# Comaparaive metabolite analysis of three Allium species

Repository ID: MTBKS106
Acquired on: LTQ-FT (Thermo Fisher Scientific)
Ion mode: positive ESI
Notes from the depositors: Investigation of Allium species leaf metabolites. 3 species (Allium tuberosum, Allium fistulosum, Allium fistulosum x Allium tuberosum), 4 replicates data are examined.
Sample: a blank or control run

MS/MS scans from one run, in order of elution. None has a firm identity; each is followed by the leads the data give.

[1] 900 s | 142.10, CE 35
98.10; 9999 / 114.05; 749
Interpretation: Tentative composition C6H12N3O+. This scan alone may not settle the call.

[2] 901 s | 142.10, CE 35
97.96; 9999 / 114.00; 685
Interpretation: Tentative composition C6H12N3O+. This scan alone may not settle the call.

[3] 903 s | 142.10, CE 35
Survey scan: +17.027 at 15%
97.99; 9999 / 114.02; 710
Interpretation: Tentative composition C6H12N3O+. This scan alone may not settle the call.

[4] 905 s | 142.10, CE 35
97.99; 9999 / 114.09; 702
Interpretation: Tentative composition C6H12N3O+. This scan alone may not settle the call.

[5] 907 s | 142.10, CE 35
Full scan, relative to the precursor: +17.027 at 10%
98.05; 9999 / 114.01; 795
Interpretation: Tentative composition C6H12N3O+.

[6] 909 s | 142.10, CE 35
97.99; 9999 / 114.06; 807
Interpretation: Tentative composition C6H12N3O+. This scan alone may not settle the call.

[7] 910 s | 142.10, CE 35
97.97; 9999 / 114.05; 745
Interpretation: Tentative composition C6H12N3O+. This scan alone may not settle the call.

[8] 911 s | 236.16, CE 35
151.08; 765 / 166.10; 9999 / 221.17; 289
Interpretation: Tentative composition C14H22NO2+. The spectrum may be mixed.

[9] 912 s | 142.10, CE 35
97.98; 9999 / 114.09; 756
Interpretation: Tentative composition C6H12N3O+. This scan alone may not settle the call.

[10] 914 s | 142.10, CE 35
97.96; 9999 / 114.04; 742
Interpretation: Tentative composition C6H12N3O+. This scan alone may not settle the call.

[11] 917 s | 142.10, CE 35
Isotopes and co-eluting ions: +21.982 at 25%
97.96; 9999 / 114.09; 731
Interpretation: Ion formula C6H12N3O+; adduct and structure open. This scan alone may not settle the call.

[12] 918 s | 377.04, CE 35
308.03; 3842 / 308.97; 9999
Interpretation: Reads as inorganic or metal-containing ion. This scan alone may not settle the call.

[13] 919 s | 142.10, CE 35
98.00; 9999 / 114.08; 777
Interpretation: Ion formula C6H12N3O+; adduct and structure open. This scan alone may not settle the call.

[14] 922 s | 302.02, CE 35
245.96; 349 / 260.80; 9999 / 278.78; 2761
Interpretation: Reads as inorganic or metal-containing ion.

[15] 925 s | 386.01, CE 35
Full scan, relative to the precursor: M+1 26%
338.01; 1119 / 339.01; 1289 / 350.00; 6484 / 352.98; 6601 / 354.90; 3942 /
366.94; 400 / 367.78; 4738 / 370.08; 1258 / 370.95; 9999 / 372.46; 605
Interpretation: Reads as inorganic or metal-containing ion.

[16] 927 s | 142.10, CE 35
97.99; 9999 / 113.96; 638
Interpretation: Ion formula C6H12N3O+; adduct and structure open. This scan alone may not settle the call.

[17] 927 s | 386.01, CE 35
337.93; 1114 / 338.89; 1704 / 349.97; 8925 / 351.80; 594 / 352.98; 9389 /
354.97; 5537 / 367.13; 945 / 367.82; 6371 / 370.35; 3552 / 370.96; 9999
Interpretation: Reads as inorganic or metal-containing ion.

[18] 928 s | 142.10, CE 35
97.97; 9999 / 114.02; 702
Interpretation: Ion formula C6H12N3O+; adduct and structure open. This scan alone may not settle the call.

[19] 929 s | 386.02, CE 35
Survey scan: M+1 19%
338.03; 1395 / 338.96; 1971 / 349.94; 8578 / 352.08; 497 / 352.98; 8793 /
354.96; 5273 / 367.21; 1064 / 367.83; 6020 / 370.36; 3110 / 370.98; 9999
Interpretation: Reads as inorganic or metal-containing ion.

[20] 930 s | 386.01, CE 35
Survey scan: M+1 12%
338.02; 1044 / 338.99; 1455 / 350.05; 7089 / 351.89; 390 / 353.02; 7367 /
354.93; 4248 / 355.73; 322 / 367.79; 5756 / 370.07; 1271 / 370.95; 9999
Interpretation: Reads as inorganic or metal-containing ion. This scan alone may not settle the call.

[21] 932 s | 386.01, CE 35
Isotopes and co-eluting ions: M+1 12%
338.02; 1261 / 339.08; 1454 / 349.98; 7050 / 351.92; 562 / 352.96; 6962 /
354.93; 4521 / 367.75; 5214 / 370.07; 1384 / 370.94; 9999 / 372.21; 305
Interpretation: Reads as inorganic or metal-containing ion.

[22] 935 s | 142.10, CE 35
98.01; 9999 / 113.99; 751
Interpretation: Tentative composition C6H12N3O+.

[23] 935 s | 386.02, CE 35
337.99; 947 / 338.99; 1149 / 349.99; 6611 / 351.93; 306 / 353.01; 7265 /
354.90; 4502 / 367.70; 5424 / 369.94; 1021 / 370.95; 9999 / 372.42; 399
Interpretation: Reads as inorganic or metal-containing ion.

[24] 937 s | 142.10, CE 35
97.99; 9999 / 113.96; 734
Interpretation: Tentative composition C6H12N3O+.

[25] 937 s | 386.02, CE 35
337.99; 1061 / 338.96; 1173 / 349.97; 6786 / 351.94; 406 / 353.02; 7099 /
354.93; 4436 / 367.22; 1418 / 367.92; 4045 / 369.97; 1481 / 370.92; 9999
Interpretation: Reads as inorganic or metal-containing ion.

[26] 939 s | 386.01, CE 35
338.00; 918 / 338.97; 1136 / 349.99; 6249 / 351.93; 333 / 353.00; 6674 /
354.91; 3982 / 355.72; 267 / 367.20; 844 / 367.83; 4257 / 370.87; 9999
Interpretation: Reads as inorganic or metal-containing ion. This scan alone may not settle the call.

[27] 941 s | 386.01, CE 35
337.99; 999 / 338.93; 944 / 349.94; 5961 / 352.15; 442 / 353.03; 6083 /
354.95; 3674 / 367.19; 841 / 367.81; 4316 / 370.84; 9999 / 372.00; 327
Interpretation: Reads as inorganic or metal-containing ion.

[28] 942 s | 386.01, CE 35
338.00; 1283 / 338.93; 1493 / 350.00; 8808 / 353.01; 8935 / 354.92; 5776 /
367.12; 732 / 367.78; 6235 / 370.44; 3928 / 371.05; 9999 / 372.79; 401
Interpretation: Reads as inorganic or metal-containing ion. This scan alone may not settle the call.

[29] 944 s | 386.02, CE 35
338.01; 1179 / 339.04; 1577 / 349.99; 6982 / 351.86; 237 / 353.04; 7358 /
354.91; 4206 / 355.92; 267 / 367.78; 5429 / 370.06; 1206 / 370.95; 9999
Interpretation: Reads as inorganic or metal-containing ion. This scan alone may not settle the call.

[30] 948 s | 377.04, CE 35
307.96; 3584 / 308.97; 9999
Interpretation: Reads as inorganic or metal-containing ion. This scan alone may not settle the call.
